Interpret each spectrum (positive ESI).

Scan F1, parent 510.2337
95.0491=40 [C6H7O+]|107.0856=44 [C8H11+]|109.0648=39 [C7H9O+]|119.0858=42 [C9H11+]|133.1013=41 [C10H13+]|135.0805=69 [C9H11O+]|151.0755=38 [C9H11O2+]|163.0755=38 [C10H11O2+]|173.0959=41 [C12H13O+]|223.1331=50 [C13H19O3+]|295.1329=44|309.1485=50|313.1434=44 [C19H21O4+]|323.1284=50|337.1432=47|341.1388=50|355.1539=69|373.1651=41 [C21H25O6+]|383.1464=64|387.1848=38|401.1597=68 [C22H25O7+]|415.1712=76|429.1465=44|433.1880=52|443.1587=67|443.2118=42|461.1775=100|475.1853=40
Call: Ion formula C25H36NO10+; adduct and structure open. RT 496 s.

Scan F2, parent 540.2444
93.0700=48 [C7H9+]|95.0494=54 [C6H7O+]|105.0699=52 [C8H9+]|107.0857=71 [C8H11+]|109.0652=72 [C7H9O+]|119.0857=55 [C9H11+]|133.1013=56 [C10H13+]|135.0806=62 [C9H11O+]|137.0598=53 [C8H9O2+]|149.0965=54 [C10H13O+]|159.0805=50 [C11H11O+]|167.0705=56 [C9H11O3+]|175.0755=50 [C11H11O2+]|177.0913=55 [C11H13O2+]|203.1068=54 [C13H15O2+]|215.1074=50 [C14H15O2+]|269.1173=48 [C17H17O3+]|283.1331=53 [C18H19O3+]|311.1276=48|325.1439=67|339.1590=59|353.1384=66|385.1633=53|399.1380=50|413.1549=64|431.1649=57|473.2335=60|491.1862=100
Call: Best ion formula, uncertain: C26H38NO11+. RT 514 s.

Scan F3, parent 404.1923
91.0543=8 [C7H7+]|93.0700=1|95.0493=6 [C6H7O+]|105.0336=4|109.0649=7 [C7H9O+]|123.0442=1|133.0286=5 [C8H5O2+]|137.0599=100 [C8H9O2+]|155.0705=2|159.0656=4|165.0549=32 [C9H9O3+]|197.0810=19 [C10H13O4+]|245.1174=1|263.1278=1|277.1438=1|295.1185=1|305.1385=1|323.1496=2|355.1757=1
Call: Best ion formula, uncertain: C18H30NO9+. RT 522 s.

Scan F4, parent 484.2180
89.0599=35 [C4H9O2+]|97.1013=50 [C7H13+]|101.0599=33 [C5H9O2+]|117.0547=95 [C5H9O3+]|125.0962=78 [C8H13O+]|157.1225=100 [C9H17O2+]|269.1176=35|283.1329=34|297.1123=33|297.1487=37|311.1668=40|315.1226=38|325.1436=34 [C20H21O4+]|329.1385=38|339.1594=30 [C21H23O4+]|343.1171=31|343.1547=32 [C20H23O5+]|357.1328=38 [C20H21O6+]|357.1700=42 [C21H25O5+]|375.1433=62 [C20H23O7+]|389.1580=35|389.1978=33|403.1373=33|403.1761=35 [C22H27O7+ (loss of CH7NO3)]|407.1640=32|417.1974=46|435.1542=62|435.2068=36
Call: Best ion formula, uncertain: C23H34NO10+. The call may need more than this one scan. RT 523 s.

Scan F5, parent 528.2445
89.0599=60 [C4H9O2+]|95.0493=47 [C6H7O+]|107.0856=45 [C8H11+]|109.0649=42 [C7H9O+]|119.0855=45 [C9H11+]|121.1012=53 [C9H13+]|135.0805=47 [C9H11O+]|139.1119=100 [C9H15O+]|167.0708=48 [C9H11O3+]|171.1381=95 [C10H19O2+]|181.0861=43 [C10H13O3+]|183.1382=49 [C11H19O2+]|231.1020=41 [C14H15O3+]|281.1171=52 [C18H17O3+]|299.1282=48|313.1438=44|327.1229=58|341.1386=52|341.1767=44|355.1541=45|359.1489=52|369.1303=48|373.1657=46|387.1416=62|401.1546=58|419.1673=57|447.1587=67|479.1871=71
Call: Best ion formula, uncertain: C25H38NO11+. A better scan would help confirm this. RT 527 s.

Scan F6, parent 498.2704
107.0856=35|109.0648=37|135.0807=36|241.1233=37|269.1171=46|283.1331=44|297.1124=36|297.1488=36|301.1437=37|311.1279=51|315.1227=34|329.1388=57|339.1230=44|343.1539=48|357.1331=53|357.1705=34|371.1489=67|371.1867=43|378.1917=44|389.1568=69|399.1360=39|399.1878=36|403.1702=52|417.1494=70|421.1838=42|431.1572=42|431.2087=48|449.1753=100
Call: Best ion formula, uncertain: C25H40NO9+. This ion alone may not settle the call. Some main peaks are unassigned, so the spectrum may be mixed. RT 536 s.

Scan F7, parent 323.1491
133.1014=8 [C10H13+]|143.0857=9 [C11H11+]|157.1014=10 [C12H13+]|161.0963=8 [C11H13O+]|171.0806=10 [C12H11O+]|175.1120=8 [C12H15O+]|185.0964=10 [C13H13O+]|189.0549=10 [C11H9O3+]|189.0911=15 [C12H13O2+]|199.0756=17|203.1068=18 [C13H15O2+]|211.0603=70 [C10H11O5+]|213.0915=10 [C14H13O2+]|217.0864=20 [C13H13O3+]|217.1217=9 [C14H17O2+]|221.0810=8 [C12H13O4+]|227.0704=9 [C14H11O3+ (loss of C3H12O3)]|231.1019=40 [C14H15O3+ (loss of C3H8O3)]|231.1370=10|235.0965=13 [C13H15O4+ (loss of C4H8O2)]|245.1176=13 [C15H17O3+ (loss of C2H6O3)]|245.1541=8 [C16H21O2+ (loss of CH2O4)]|249.1122=14 [C14H17O4+ (loss of C3H6O2)]|259.0971=21 [C15H15O4+ (loss of C2H8O2)]|263.1281=58 [C15H19O4+ (loss of C2H4O2)]|273.1126=7 [C16H17O4+ (loss of CH6O2)]|291.1237=100 [C16H19O5+ (loss of CH4O)]|291.1590=11
Call: Ion C17H23O6+, likely [M+H]+ of C17H22O6; structure open. RT 537 s.

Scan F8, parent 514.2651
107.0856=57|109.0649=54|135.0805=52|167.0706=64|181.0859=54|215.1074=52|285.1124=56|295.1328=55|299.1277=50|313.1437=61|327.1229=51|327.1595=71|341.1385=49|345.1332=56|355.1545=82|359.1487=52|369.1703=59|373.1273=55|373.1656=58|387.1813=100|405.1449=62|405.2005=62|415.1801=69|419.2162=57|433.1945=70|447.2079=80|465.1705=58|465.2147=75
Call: Best ion formula, uncertain: C25H40NO10+. A better scan would help confirm this. RT 540 s.

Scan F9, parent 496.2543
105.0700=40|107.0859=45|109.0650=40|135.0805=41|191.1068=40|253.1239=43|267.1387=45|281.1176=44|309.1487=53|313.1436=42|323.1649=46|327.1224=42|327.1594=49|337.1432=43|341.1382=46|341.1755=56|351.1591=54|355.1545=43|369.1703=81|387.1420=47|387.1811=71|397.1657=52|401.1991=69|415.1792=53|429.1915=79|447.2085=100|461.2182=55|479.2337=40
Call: Ion C25H38NO9+, likely [M+NH4]+ of C25H34O9; structure open. RT 544 s.

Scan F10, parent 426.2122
173.0961=29 [C12H13O+]|229.1225=45 [C15H17O2+]|257.1172=37|257.1534=29 [C17H21O2+]|259.1330=31 [C16H19O3+]|271.1329=42|271.1692=41 [C18H23O2+]|281.1536=29 [C19H21O2+]|285.1122=32|285.1484=32 [C18H21O3+]|287.1282=79|289.1434=31 [C17H21O4+]|299.1279=48 [C18H19O4+]|299.1641=89 [C19H23O3+]|303.1590=28 [C18H23O4+]|317.1382=58 [C18H21O5+]|317.1750=67 [C19H25O4+]|327.1594=49 [C20H23O4+ (loss of CH9NO4)]|331.1537=47 [C19H23O5+ (loss of C2H9NO3)]|331.1908=30 [C20H27O4+ (loss of CH5NO4)]|345.1326=37 [C19H21O6+ (loss of C2H11NO2)]|345.1699=100 [C20H25O5+ (loss of CH7NO3)]|349.1638=40 [C19H25O6+ (loss of C2H7NO2)]|349.2016=67 [C20H29O5+ (loss of CH3NO3)]|359.1477=31|359.1857=67|377.1584=76|377.1971=85
Call: Ion C21H32NO8+, likely [M+NH4]+ of C21H28O8; structure open. RT 545 s.

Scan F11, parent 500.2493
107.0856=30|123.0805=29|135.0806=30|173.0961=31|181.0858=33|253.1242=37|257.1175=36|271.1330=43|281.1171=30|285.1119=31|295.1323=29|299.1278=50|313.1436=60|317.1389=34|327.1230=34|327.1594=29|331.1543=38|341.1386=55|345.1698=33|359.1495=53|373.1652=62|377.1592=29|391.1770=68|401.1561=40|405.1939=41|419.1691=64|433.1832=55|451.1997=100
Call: Ion C24H38NO10+, likely [M+NH4]+ of C24H34O10; structure open. RT 546 s.

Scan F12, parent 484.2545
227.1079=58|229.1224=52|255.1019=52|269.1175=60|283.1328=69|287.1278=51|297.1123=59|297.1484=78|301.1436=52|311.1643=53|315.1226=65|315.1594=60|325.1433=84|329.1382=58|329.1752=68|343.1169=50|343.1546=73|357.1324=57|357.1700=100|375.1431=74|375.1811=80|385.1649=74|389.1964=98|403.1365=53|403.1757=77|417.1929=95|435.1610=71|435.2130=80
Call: Ion formula C24H38NO9+; adduct and structure open. This ion alone may not settle the call. Some main peaks are unassigned, so the spectrum may be mixed. RT 548 s.

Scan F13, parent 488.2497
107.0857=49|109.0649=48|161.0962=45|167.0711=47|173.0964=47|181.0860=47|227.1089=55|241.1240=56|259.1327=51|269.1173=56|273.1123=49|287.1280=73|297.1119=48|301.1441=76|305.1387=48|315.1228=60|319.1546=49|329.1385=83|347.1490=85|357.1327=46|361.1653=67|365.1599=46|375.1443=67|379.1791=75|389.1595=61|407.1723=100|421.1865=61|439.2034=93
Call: Best ion formula, uncertain: C23H38NO10+. This ion alone may not settle the call. RT 551 s.

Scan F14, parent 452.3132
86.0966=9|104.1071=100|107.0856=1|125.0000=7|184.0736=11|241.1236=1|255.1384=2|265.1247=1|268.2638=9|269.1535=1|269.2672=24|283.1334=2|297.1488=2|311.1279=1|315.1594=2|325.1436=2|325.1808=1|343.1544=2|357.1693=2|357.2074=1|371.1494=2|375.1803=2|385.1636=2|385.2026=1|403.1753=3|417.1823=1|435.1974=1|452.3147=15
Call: Low-mass fragments fit 104.1071 C5H14NO+, 86.0966 C5H12N+. Candidate ion formulas, none certain: C22H47NO6P+ 0.28. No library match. RT 563 s.

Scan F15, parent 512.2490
93.0700=44 [C7H9+]|107.0857=51 [C8H11+]|109.0649=48 [C7H9O+]|119.0856=42 [C9H11+]|123.0806=39 [C8H11O+]|133.1012=45 [C10H13+]|135.0806=45 [C9H11O+]|161.0963=39 [C11H13O+]|171.1169=50 [C13H15+]|283.1328=46|297.1489=42|311.1278=45|311.1647=41|325.1433=56|343.1540=54|353.1380=46|357.1701=43|371.1492=66|385.1635=59|385.2027=43|403.1746=84 [C22H27O7+]|413.2043=40 [C20H31NO8+•]|417.1885=43|431.1649=70|435.1996=43|445.1724=49|463.1927=100|480.2906=40
Call: Ion formula C25H38NO10+; adduct and structure open. RT 564 s.

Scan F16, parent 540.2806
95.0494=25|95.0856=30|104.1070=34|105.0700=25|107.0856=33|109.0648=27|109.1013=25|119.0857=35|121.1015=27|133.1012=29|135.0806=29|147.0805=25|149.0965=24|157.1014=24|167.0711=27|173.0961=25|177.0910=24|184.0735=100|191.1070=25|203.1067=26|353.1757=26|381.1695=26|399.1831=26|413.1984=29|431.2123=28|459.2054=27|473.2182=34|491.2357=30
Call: Low-mass fragments fit 157.1014 C12H13+, 149.0965 C10H13O+, 135.0806 C9H11O+, 133.1012 C10H13+, 121.1015 C9H13+, 119.0857 C9H11+, 109.1013 C8H13+, 109.0648 C7H9O+, 107.0856 C8H11+, 105.0700 C8H9+, 104.1070 C5H14NO+, 95.0856 C7H11+, 95.0494 C6H7O+. No confident formula. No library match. RT 573 s.

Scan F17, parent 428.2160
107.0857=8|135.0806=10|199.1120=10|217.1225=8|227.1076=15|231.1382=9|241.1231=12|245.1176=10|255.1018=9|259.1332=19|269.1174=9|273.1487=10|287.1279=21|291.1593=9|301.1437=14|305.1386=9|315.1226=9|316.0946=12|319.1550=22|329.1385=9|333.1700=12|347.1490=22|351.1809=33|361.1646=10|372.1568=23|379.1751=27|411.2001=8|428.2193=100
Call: Reads as metal adduct ion. RT 575 s.

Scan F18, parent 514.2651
83.0494=42 [C5H7O+]|93.0700=48 [C7H9+]|95.0857=50 [C7H11+]|107.0856=51 [C8H11+]|109.0649=54 [C7H9O+]|119.0857=51 [C9H11+]|133.1013=46 [C10H13+]|135.0806=49 [C9H11O+]|147.0808=43 [C10H11O+]|167.0708=47 [C9H11O3+]|173.0961=48 [C12H13O+]|215.1077=43 [C14H15O2+]|253.1250=42|285.1487=47|295.1324=42|299.1280=42|313.1438=63|327.1593=47|341.1390=42|355.1540=63|373.1651=88|387.1798=56 [C22H27O6+]|401.1564=51|405.1937=61|415.1689=50|433.1837=84|447.1977=52|465.2151=100
Call: Ion C25H40NO10+, likely [M+NH4]+ of C25H36O10; structure open. RT 577 s.

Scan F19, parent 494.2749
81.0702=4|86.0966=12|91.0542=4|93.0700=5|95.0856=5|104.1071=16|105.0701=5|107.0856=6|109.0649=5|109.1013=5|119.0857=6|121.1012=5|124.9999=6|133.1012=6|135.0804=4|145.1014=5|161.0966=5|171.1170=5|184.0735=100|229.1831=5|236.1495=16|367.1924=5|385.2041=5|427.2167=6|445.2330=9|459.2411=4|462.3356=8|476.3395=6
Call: Low-mass fragments fit 133.1012 C10H13+, 119.0857 C9H11+, 107.0856 C8H11+, 104.1071 C5H14NO+, 95.0856 C7H11+, 93.0700 C7H9+, 86.0966 C5H12N+. No confident formula. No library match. RT 578 s.

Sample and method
Source given for the study: Ocean Environmental Samples
Mass spectrometer: Q Exactive
Study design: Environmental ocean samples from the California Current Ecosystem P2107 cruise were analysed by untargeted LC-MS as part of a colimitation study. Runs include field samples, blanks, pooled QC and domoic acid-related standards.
Method: Q Exactive
Data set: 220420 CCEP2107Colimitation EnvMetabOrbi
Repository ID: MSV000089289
